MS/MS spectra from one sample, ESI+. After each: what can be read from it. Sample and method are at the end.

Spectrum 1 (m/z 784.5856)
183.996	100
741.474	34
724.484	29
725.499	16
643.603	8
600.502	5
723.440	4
Tentative composition C44H83NO8P+. A better scan would help confirm this. Retention time: 20.4 min.

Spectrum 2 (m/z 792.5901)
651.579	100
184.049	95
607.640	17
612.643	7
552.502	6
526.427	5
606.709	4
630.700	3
Tentative composition C46H83NO7P+. Retention time: 20.0 min.

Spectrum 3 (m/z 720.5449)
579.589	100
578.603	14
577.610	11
Tentative composition C39H77NO8P+. The selected precursor is its M+2 isotope peak. Retention time: 21.0 min.

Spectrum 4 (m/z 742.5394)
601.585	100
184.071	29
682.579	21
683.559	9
Tentative composition C41H77NO8P+. A better scan would help confirm this. Retention time: 20.1 min.

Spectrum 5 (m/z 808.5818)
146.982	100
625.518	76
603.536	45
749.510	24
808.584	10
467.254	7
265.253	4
The ion is C44H84NNaO8P+. Retention time: 20.7 min.
Fragment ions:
146.982 C2H5NaO4P+
265.253 C18H33O+
467.254 C23H41NaO6P+
603.536 C39H71O4+
749.510 C41H75NaO8P+ (C3H9N lost)
808.584 C44H84NNaO8P+ precursor

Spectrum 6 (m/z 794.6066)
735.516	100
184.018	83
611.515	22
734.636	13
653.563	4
Tentative composition C46H85NO7P+. Retention time: 20.2 min.

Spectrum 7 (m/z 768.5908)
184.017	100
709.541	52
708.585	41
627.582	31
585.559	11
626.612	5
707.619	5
Tentative composition C44H83NO7P+. Class: Glycerophospholipids. Retention time: 20.1 min.
Fragment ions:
184.017 C7H7NO3P+
709.541 C41H76NO6P+•

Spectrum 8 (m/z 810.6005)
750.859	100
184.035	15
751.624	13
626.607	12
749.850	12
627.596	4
Tentative composition C46H85NO8P+. Some main peaks are unassigned, so the spectrum may be mixed. Retention time: 20.8 min.

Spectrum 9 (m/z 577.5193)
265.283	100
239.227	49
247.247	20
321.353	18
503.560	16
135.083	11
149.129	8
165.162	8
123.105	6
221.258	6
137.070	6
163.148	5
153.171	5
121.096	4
Tentative composition C37H69O4+. Some main peaks are unassigned, so the spectrum may be mixed. Retention time: 21.0 min.

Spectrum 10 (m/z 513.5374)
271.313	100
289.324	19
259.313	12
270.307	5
Likely inorganic or metal-containing ion. A better scan would help confirm this. Retention time: 19.9 min.

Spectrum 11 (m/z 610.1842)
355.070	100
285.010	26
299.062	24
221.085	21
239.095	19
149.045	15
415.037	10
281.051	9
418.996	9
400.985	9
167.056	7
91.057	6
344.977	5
Likely siloxane background ion. Retention time: 20.8 min.

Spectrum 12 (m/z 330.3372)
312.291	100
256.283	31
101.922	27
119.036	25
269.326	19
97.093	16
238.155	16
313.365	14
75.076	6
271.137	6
Tentative composition C20H44NO2+. Some main peaks are unassigned, so the spectrum may be mixed. Retention time: 20.2 min.

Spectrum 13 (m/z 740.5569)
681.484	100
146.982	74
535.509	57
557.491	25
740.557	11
Tentatively the lipid PC O-32:1 (C40H80NO7P, [M+Na]+). Retention time: 20.0 min.
Fragment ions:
146.982 C2H5NaO4P+
535.509 C35H67O3+
557.491 C35H66NaO3+ (C5H14NO4P lost)
681.484 C37H71NaO7P+ (C3H9N lost)
740.557 C40H80NNaO7P+ precursor

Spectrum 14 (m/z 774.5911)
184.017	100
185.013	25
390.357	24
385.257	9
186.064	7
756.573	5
Tentative composition C46H80NO8+. Retention time: 19.8 min.
Fragment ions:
390.357 C22H48NO4+

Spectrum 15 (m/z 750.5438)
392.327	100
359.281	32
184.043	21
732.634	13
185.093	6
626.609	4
Tentative composition C43H77NO7P+. A better scan would help confirm this. Retention time: 20.9 min.

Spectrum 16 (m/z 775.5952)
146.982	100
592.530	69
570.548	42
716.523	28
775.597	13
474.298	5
Tentative composition C42H84N2O8P+. A better scan would help confirm this. Retention time: 19.5 min.
Fragment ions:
474.298 C24H45NO6P+
570.548 C38H70N2O+•
592.530 C37H70NO4+ (C5H14NO4P lost)
716.523 C39H75NO8P+ (C3H9N lost)
775.597 C42H84N2O8P+ precursor

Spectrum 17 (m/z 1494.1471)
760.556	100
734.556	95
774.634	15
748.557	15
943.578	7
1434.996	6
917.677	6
Tentative composition C80H164N2NaO16P2+. Another ion of the same compound would help confirm this. Some main peaks are unassigned, so the spectrum may be mixed. Retention time: 20.5 min.

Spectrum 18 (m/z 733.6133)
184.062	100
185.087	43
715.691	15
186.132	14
Tentative composition C41H84N2O6P+. The selected precursor is its M+2 isotope peak. Retention time: 20.5 min.

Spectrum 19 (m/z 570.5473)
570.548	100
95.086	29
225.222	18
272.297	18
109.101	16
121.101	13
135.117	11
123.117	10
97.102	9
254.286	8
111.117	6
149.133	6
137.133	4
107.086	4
Fragments with one fitting formula: 149.133 C11H17+, 137.133 C10H17+, 135.117 C10H15+, 123.117 C9H15+, 121.101 C9H13+, 111.117 C8H15+, 109.101 C8H13+, 107.086 C8H11+, 97.102 C7H13+, 95.086 C7H11+. Retention time: 20.0 min.

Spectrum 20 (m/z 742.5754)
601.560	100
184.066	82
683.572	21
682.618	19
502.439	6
Tentative composition C42H81NO7P+. Retention time: 20.2 min.

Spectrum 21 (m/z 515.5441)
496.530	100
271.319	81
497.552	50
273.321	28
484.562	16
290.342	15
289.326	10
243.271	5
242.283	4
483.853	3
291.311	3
Likely inorganic or metal-containing ion. A better scan would help confirm this. Retention time: 19.9 min.

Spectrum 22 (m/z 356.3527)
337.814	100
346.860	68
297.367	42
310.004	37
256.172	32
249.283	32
The ion is C22H46NO2+. Some main peaks are unassigned, so the spectrum may be mixed. Retention time: 20.1 min.

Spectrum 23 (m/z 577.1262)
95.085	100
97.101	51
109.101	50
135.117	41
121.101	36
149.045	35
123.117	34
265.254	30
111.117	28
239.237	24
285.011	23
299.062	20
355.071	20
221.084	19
Fragments with one fitting formula: 149.045 C5H9O5+, 135.117 C10H15+, 123.117 C9H15+, 121.101 C9H13+, 111.117 C8H15+, 109.101 C8H13+, 97.101 C7H13+, 95.085 C7H11+. Retention time: 20.7 min.

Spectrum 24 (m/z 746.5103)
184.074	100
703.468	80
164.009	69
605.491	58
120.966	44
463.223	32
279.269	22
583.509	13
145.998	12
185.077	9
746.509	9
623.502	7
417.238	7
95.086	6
Tentative composition C41H74NNaO7P+. A better scan would help confirm this. Retention time: 20.3 min.
Fragment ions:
95.086 C7H11+
145.998 C2H6NNaO3P+
164.009 C2H8NNaO4P+
279.269 C19H35O+
417.238 C19H39NaO6P+
463.223 C23H37NaO6P+
583.509 C39H67O3+ (C2H7NNaO4P lost)
703.468 C39H69NaO7P+ (C2H5N lost)
746.509 C41H74NNaO7P+ precursor

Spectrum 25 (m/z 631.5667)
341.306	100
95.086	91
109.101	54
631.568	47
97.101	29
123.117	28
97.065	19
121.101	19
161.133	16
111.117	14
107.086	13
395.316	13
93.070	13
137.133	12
C41H75O4+; most likely C41H76O5 as [M+H-H2O]+. No structure assigned. Class: Glycerolipids. Retention time: 19.7 min.
Fragment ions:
93.070 C7H9+
95.086 C7H11+
97.065 C6H9O+
97.101 C7H13+
107.086 C8H11+
109.101 C8H13+
111.117 C8H15+
121.101 C9H13+
123.117 C9H15+
137.133 C10H17+
161.133 C12H17+
341.306 C21H41O3+
395.316 C24H43O4+
631.568 C41H75O4+ precursor

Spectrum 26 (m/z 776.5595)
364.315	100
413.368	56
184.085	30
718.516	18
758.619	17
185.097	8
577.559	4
Tentative composition C45H79NO7P+. A better scan would help confirm this. Retention time: 21.0 min.

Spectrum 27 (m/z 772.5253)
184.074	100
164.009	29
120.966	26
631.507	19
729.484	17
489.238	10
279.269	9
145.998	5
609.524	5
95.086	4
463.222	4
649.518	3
Tentative composition C43H76NNaO7P+. Class: Glycerophospholipids. Retention time: 20.4 min.
Fragment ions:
95.086 C7H11+
145.998 C2H6NNaO3P+
164.009 C2H8NNaO4P+
279.269 C19H35O+
463.222 C23H37NaO6P+
489.238 C25H39NaO6P+
631.507 C41H68NaO3+ (C2H8NO4P lost)
729.484 C41H71NaO7P+ (C2H5N lost)

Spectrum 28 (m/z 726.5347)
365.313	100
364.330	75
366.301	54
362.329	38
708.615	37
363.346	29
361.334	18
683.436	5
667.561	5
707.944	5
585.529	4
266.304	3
Tentative composition C41H75NO7P+. The selected precursor is its M+2 isotope peak. Retention time: 20.3 min.

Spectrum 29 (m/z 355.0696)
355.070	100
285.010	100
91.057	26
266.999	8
Likely siloxane background ion. Retention time: 20.7 min.

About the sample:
Source: Homo sapiens
Instrument: LTQ Orbitrap Velos
Study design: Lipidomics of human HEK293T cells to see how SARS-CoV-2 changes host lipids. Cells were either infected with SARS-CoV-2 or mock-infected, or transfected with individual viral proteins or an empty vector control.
Material: cells
Time: 48 h
Strain: HEK293T
Treatment: empty vector control (PLVX)
Study: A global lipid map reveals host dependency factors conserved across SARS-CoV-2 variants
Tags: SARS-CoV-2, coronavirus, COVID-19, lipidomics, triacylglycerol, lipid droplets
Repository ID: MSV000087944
